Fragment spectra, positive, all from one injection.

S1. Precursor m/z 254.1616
254.161 8 precursor
196.116 10
195.113 100 C10H15N2O2+ (CH5N3 lost)
194.129 5 C10H16N3O+ (CH4N2O lost)
167.118 24 C9H15N2O+ (C2H5N3O lost)
125.071 17 C6H9N2O+
98.061 7 C5H8NO+
Which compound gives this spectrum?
[M+H]+ of C11H19N5O2; a weak lead is Verpacamide A, NC(N)=NCCCC1NC(=O)C2CCCN2C1=O or something close to it. tR 0.4 min.
Possible structures for C11H19N5O2 [M+H]+ (probability): Verpacamide A, NC(N)=NCCCC1NC(=O)C2CCCN2C1=O (0.68); something else (0.32)

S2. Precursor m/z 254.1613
254.159 10 precursor
196.117 10
195.113 100 C10H15N2O2+ (CH5N3 lost)
194.129 5 C10H16N3O+ (CH4N2O lost)
168.121 4
167.117 28 C9H15N2O+ (C2H5N3O lost)
125.071 18 C6H9N2O+
122.098 4 C8H12N+
110.071 12 C5H8N3+
98.061 8 C5H8NO+
What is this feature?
[M+H]+ of C11H19N5O2; a weak lead is Verpacamide A, NC(N)=NCCCC1NC(=O)C2CCCN2C1=O or something close to it. tR 0.5 min.
Possible structures for C11H19N5O2 [M+H]+ (probability): Verpacamide A, NC(N)=NCCCC1NC(=O)C2CCCN2C1=O (0.68); something else (0.32)

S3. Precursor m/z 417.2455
417.246 100 precursor
400.218 26
305.165 9
304.163 62 C11H22N5O5+
287.135 36 C11H19N4O5+
243.136 9
241.131 43 C12H19NO4+•
199.107 11 C9H15N2O3+
112.088 19 C5H10N3+
70.066 9
What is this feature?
[M+H]+ of C17H32N6O6; a weak lead is Arg-Glu-Ile, CCC(C)C(NC(=O)C(CCC(=O)O)NC(=O)C(N)CCCN=C(N)N)C(=O)O or something close to it. tR 0.5 min.
Possible structures for C17H32N6O6 [M+H]+ (probability): Arg-Glu-Ile, CCC(C)C(NC(=O)C(CCC(=O)O)NC(=O)C(N)CCCN=C(N)N)C(=O)O (0.16); Arg-Glu-Leu, CC(C)CC(NC(=O)C(CCC(=O)O)NC(=O)C(N)CCCN=C(N)N)C(=O)O (0.10); something else (0.74)

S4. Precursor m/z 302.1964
302.196 20 precursor
184.172 6
128.106 13
123.117 46 C9H15+
103.095 11
102.092 100 C5H12NO+
101.022 6
84.081 5 C5H10N+
81.071 8
Which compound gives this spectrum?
Tentatively CC1(C)CC(OC(=O)CCC(=O)O)CC(C)(C)N1CCO (C15H27NO5, [M+H]+). tR 0.8 min.
Possible structures for C15H27NO5 [M+H]+ (probability): CC1(C)CC(OC(=O)CCC(=O)O)CC(C)(C)N1CCO (0.66); CC1(C)CC(O)CC(C)(C)N1CCOC(=O)CCC(=O)O (0.05); CCON1C(C)(C)CC(OC(=O)CCC(=O)O)CC1(C)C (0.04); CC(O)N1C(C)(C)CC(OC(=O)CCC(=O)O)CC1(C)C (0.03); something else (0.22)

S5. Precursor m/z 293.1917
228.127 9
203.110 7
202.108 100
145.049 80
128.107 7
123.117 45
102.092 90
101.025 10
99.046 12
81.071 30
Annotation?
By mass alone: 123.117 C9H15+. tR 3.2 min.

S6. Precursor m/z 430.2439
430.239 10
242.139 6 C12H20NO4+
217.127 12
216.123 100 C10H18NO4+
159.065 25 C7H11O4+ (piece *CCOC(=O)CCC(=O)OC)
123.116 18
115.039 11 C5H7O3+ (piece *C(=O)CCC(=O)OC)
102.097 4
99.044 6 C5H7O2+
Best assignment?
[M+H]+ of C21H35NO8, probably COC(=O)CCC(=O)OCCN1C(C)(C)CC(OC(=O)CCC(=O)OC)CC1(C)C. Likely class: Carboxylic acids and derivatives. tR 3.9 min.
Possible structures for C21H35NO8 [M+H]+ (probability): COC(=O)CCC(=O)OCCN1C(C)(C)CC(OC(=O)CCC(=O)OC)CC1(C)C (0.78); something else (0.22)

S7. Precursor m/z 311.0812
311.081 23 precursor
245.104 15 C12H13N4O2+ (H2O2S lost)
218.024 8 C6H8N3O4S+ (piece *S(=O)(=O)Nc1cc(OC)nc(OC)n1)
173.060 7
156.076 100 C6H10N3O2+ (piece *Nc1cc(OC)nc(OC)n1)
156.011 35 C6H6NO2S+ (piece *S(=O)(=O)c1ccc(N)cc1)
155.069 8
154.061 10 C6H8N3O2+ (piece *Nc1cc(OC)nc(OC)n1)
108.045 32 C6H6NO+
92.050 9 C6H6N+ (piece *c1ccc(N)cc1)
What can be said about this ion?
[M+H]+ of C12H14N4O4S, probably Sulfadimethoxine, COc1cc(NS(=O)(=O)c2ccc(N)cc2)nc(OC)n1. Likely class: Benzene and substituted derivatives. tR 4.3 min.
Possible structures for C12H14N4O4S [M+H]+ (probability): Sulfadimethoxine, COc1cc(NS(=O)(=O)c2ccc(N)cc2)nc(OC)n1 (0.79); sulphamoprine, COc1cc(OC)nc(NS(=O)(=O)c2ccc(N)cc2)n1 (0.09); Sulfadoxine, COc1ncnc(NS(=O)(=O)c2ccc(N)cc2)c1OC (0.05); something else (0.07)

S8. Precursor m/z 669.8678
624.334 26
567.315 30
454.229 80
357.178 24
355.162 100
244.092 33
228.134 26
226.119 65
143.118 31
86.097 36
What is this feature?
By mass alone: 143.118 C7H15N2O+, 86.097 C5H12N+. Commonly read as 86.097 (leucine or isoleucine immonium), though other structures fit. tR 4.5 min.

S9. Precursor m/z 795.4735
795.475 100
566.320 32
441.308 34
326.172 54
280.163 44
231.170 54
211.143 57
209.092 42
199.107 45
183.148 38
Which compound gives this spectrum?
Unassigned. tR 4.9 min.

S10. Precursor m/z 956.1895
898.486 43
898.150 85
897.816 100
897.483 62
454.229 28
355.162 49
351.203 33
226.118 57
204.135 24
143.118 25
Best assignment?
By mass alone: 143.118 C7H15N2O+. tR 5.5 min.

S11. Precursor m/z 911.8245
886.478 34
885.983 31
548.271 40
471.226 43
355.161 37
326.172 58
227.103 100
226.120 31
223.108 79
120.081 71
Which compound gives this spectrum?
By mass alone: 120.081 C8H10N+. Commonly read as 120.081 (phenylalanine immonium), though other structures fit. tR 5.7 min.

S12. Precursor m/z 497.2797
497.281 100 precursor
442.224 7
441.218 23 C24H35NaO4P+ (C4H8 lost)
385.158 2
What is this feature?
Tentatively bis(2,4-ditert-butylphenyl) hydrogen phosphate, CC(C)(C)c1ccc(OP(=O)(O)Oc2ccc(C(C)(C)C)cc2C(C)(C)C)c(C(C)(C)C)c1 (C28H43O4P, [M+Na]+). This ion alone may not settle the call. tR 8.2 min.

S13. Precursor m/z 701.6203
667.606 4
666.602 17
665.599 33 C44H77N2O2+ (2 H2O lost)
604.537 4
603.533 7
402.356 14
401.353 46 C26H45N2O+
385.330 28
384.327 100 C26H42NO+
355.299 8 C25H39O+
Which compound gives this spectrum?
Best ion formula, uncertain: C44H81N2O4+. tR 9.6 min.
Possible structures for C44H80N2O4 [M+H]+ (probability): CCCCCCC(O)CCCCCCCCCCC(=O)NCc1cccc(CNC(=O)CCCCCCCCCCC(O)CCCCCC)c1 (0.28); CCCCCCC(O)CCCCCCCCCCC(=O)NCc1ccc(CNC(=O)CCCCCCCCCCC(O)CCCCCC)cc1 (0.17); CCCCCCCC(O)CCCCCCCCCC(=O)NCc1cccc(CNC(=O)CCCCCCCCCC(O)CCCCCCC)c1 (0.03); something else (0.52)

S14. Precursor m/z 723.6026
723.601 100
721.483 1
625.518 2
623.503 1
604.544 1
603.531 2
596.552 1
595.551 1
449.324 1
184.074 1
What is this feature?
Candidate ion formulas, none certain: C39H84N2O7P+ 0.12. tR 9.6 min.

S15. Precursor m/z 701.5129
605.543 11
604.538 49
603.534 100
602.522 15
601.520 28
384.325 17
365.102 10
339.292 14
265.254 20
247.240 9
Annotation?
Ion formula C39H74O8P+; adduct and structure open. tR 9.8 min.

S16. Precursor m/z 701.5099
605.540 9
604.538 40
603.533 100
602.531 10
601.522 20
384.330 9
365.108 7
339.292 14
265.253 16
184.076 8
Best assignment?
Ion formula C39H74O8P+; adduct and structure open. tR 9.9 min.

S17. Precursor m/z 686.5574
669.552 4
668.547 7 C39H74NO7+ (H2O lost)
507.497 5
506.494 14 C33H64NO2+
488.483 4 C33H62NO+
268.264 16 C17H34NO+
264.268 9 C18H34N+
251.257 19
250.254 100 C17H32N+
238.253 11 C16H32N+
Best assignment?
Tentatively the lipid HexCer 33:1;O2 (C39H75NO8, [M+H]+). tR 10.2 min.

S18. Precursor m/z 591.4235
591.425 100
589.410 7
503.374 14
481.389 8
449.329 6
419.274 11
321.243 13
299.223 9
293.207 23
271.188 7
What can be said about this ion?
Likely formula C33H60O7 ([M+Na]+, ion C33H60NaO7+). tR 10.3 min.

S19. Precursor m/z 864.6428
697.524 10
542.538 8
541.538 43
540.536 87 C34H70NO3+
523.529 23
522.526 100 C34H68NO2+
504.513 9 C34H66NO+
493.349 14
218.211 8 C12H28NO2+
200.201 21 C12H26NO+
What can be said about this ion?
Tentatively the lipid Hex2Cer 34:0;O2 (C46H89NO13, [M+H]+). tR 10.3 min.

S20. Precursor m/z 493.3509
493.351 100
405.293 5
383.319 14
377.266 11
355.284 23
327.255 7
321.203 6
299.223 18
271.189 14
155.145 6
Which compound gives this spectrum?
Best ion formula, uncertain: C27H50NaO6+. A better scan would help confirm this. tR 10.3 min.

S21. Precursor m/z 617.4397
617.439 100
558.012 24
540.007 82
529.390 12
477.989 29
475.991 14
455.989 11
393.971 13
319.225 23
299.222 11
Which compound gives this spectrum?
Best ion formula, uncertain: C35H62NaO7+. Much of the strong signal is not assigned to this ion. tR 10.5 min.

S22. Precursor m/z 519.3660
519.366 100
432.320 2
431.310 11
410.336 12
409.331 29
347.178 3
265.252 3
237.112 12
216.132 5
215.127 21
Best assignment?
Best ion formula, uncertain: C29H52NaO6+. tR 10.5 min.

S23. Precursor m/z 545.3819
545.381 100
543.379 6
436.349 6
435.347 12
429.300 5
407.315 8
265.141 8 C13H22NaO4+
243.160 21 C13H23O4+
209.121 5
99.085 5
Which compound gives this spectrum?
Best ion formula, uncertain: C31H54NaO6+. tR 10.5 min.

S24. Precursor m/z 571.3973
571.397 100 precursor
483.345 8 C29H48NaO4+ (C4H8O2 lost)
461.364 15 C29H49O4+
427.284 4 C25H40NaO4+
405.304 4
301.207 4
293.171 6
272.194 5
271.191 20 C15H27O4+
127.114 3
What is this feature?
Best ion formula, uncertain: C33H56NaO6+. tR 10.6 min.

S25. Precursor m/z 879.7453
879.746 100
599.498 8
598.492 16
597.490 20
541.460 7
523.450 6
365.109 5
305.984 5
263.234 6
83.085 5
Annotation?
Likely formula C57H98O6 ([M+H]+, ion C57H99O6+). tR 10.7 min.

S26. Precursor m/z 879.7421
879.744 100 precursor
600.510 7 C39H68O4+•
599.507 10 C39H67O4+
598.493 13
597.489 30 C39H65O4+
541.459 6
523.445 5
339.288 7
305.986 7
265.258 6
Best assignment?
Likely formula C57H98O6 ([M+H]+, ion C57H99O6+). A better scan would help confirm this. tR 10.7 min.

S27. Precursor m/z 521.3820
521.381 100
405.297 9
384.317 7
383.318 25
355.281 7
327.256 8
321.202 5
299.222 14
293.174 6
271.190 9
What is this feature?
Best ion formula, uncertain: C29H54NaO6+. A better scan would help confirm this. tR 10.8 min.

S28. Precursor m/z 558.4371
412.352 14
411.348 70 C25H47O4+
384.321 15
383.318 49
355.281 4
271.194 6
244.164 17
243.160 100 C13H23O4+
239.237 8 C16H31O+
99.080 10 C6H11O+
What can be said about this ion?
Best ion formula, uncertain: C31H60NO7+. tR 10.9 min.

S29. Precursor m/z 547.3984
547.397 100 precursor
459.343 8
438.367 5
437.361 16 C25H50NaO4+
409.330 13 C23H46NaO4+
299.220 4 C15H32NaO4+
298.347 6
271.192 6 C15H27O4+
265.139 3
243.161 13
Which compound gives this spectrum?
Best ion formula, uncertain: C31H56NaO6+. tR 10.9 min.

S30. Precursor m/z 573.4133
573.412 100 precursor
485.359 8
464.386 4
463.376 15 C27H52NaO4+
429.300 5
408.322 5
407.314 10 C23H44NaO4+
293.174 7
271.191 15 C15H27O4+
127.111 7
Annotation?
Best ion formula, uncertain: C33H58NaO6+. tR 10.9 min.

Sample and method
Source given for the study: food metagenome
Mass spectrometer: maXis
Preparation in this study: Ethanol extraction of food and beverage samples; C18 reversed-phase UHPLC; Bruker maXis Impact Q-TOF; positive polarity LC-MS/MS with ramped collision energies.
Sample metadata: extract: ethanol; material: food and beverage; method: C18 RP-UHPLC, Bruker maXis Impact Q-TOF, positive mode LC-MS/MS
Title: Global Foodomics dataset 3500
